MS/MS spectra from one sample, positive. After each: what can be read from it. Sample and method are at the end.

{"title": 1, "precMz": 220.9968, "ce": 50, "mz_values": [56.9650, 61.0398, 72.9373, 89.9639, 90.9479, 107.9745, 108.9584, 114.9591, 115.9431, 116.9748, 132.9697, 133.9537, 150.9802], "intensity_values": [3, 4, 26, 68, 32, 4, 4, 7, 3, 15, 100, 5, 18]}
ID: Reads as inorganic or metal-containing ion. Confidence 0.80.

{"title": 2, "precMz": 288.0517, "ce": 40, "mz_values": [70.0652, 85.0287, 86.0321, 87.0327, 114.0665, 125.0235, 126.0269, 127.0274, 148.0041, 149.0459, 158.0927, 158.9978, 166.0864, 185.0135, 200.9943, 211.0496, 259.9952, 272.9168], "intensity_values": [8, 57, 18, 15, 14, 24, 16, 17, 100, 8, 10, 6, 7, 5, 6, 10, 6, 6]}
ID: Likely formula C9H15NO6S ([M+Na]+, ion C9H15NNaO6S+). A better scan would help confirm this. Confidence 0.88.
Peak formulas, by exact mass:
  70.0652: C4H8N+
  85.0287: C4H5O2+
  125.0235: C6H5O3+ loss of C3H10NNaO3S
  127.0274: C5H5NO3+•

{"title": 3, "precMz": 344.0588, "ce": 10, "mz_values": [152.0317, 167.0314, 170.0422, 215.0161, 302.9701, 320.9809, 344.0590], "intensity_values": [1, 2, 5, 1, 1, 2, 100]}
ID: Ion formula probably C11H15NNaO10+. Confidence 0.76.
Peak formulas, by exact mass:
  152.0317: C5H7NNaO3+ loss of C6H8O7
  167.0314: C6H8NaO4+ loss of C5H7NO6
  170.0422: C5H9NNaO4+ loss of C6H6O6
  215.0161: C6H8NaO7+ loss of C5H7NO3
  344.0590: precursor

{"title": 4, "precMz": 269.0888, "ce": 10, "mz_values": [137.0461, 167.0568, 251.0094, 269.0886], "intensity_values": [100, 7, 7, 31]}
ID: Precursor loses C5H8O4 to 137.0461. Small ions: 167.0568 C6H7N4O2+, 137.0461 C5H5N4O+. Candidate ion formulas, none certain: C10H13N4O5+ (70% of fragment height).

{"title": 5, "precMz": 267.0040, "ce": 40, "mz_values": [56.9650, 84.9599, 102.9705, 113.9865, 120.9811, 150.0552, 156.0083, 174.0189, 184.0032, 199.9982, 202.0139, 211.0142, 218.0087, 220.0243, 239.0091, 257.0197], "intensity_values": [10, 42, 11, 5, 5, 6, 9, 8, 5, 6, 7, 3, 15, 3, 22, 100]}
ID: Reads as calcium adduct ion (CaC7H7N4O5+). A better scan would help confirm this. Confidence 0.69.

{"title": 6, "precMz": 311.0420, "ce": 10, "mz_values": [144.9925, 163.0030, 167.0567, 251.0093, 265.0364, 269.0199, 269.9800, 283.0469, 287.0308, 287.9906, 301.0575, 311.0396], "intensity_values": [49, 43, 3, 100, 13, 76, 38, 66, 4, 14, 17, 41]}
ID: Precursor loses CO to 283.0469, CH2O2 to 265.0364.

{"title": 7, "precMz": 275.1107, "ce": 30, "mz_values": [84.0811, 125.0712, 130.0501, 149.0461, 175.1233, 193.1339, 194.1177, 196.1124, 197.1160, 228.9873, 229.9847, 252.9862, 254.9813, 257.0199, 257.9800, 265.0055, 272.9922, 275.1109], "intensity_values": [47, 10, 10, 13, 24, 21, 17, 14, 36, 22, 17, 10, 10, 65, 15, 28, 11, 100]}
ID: Small ions: 149.0461 C6H5N4O+, 130.0501 C5H8NO3+, 125.0712 C6H9N2O+, 84.0811 C5H10N+.

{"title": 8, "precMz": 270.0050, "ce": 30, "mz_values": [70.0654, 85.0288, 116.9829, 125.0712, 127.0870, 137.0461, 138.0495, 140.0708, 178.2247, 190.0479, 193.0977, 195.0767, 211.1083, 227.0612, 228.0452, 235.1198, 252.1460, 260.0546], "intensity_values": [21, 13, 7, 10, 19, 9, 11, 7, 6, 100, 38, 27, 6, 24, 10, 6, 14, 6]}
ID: Precursor loses SO3 to 190.0479.

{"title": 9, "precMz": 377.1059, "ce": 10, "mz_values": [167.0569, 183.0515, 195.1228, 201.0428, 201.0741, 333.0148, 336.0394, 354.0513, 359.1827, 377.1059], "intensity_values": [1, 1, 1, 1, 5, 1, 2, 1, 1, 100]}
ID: Precursor loses C6H8O6 to 201.0741. Small ions: 167.0569 C6H7N4O2+.

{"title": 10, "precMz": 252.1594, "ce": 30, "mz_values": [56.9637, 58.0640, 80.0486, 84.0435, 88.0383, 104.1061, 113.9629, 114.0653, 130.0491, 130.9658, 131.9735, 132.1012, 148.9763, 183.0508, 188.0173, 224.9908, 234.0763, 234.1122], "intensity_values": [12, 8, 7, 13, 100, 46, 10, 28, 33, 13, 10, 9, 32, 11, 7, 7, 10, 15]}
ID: Ion formula probably C14H22NO3+. A better scan would help confirm this.

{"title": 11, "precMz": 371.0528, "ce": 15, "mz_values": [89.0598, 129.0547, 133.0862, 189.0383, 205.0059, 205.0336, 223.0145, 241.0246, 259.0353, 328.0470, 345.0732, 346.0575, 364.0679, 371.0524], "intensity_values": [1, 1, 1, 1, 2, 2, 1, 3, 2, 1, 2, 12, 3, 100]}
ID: Precursor loses HNCO to 328.0470. Small ions: 133.0862 C6H13O3+, 89.0598 C4H9O2+.

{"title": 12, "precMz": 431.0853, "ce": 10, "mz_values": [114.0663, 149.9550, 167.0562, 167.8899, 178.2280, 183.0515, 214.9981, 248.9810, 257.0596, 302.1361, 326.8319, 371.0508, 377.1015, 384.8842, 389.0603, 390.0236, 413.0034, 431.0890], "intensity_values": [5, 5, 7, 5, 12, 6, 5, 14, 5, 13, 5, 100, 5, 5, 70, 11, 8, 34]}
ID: Small ions: 167.0562 C6H7N4O2+, 114.0663 C4H8N3O+.

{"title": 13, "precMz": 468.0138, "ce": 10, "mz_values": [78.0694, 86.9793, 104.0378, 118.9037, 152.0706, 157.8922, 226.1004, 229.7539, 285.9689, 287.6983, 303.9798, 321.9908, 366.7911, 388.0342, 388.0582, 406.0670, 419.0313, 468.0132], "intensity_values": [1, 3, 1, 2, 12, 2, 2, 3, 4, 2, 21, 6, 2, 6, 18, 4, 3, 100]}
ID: Precursor loses SO3 to 388.0582. Small ions: 152.0706 C8H10NO2+.

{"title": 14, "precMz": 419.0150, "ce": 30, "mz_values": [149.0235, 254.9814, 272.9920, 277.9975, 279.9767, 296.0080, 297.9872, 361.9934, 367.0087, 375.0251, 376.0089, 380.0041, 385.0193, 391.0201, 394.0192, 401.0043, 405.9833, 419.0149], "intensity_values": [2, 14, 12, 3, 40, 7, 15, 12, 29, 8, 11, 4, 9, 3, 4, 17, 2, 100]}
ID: Reads as inorganic or metal-containing ion. A better scan would help confirm this. Confidence 0.78.

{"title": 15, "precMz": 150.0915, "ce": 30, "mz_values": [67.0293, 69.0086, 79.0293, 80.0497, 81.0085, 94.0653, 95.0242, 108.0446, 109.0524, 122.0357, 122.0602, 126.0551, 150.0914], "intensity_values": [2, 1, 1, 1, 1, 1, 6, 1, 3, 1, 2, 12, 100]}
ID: Ion formula probably C9H12NO+. May be an in-source fragment.

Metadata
Source given for the study: Homo sapiens
Dataset: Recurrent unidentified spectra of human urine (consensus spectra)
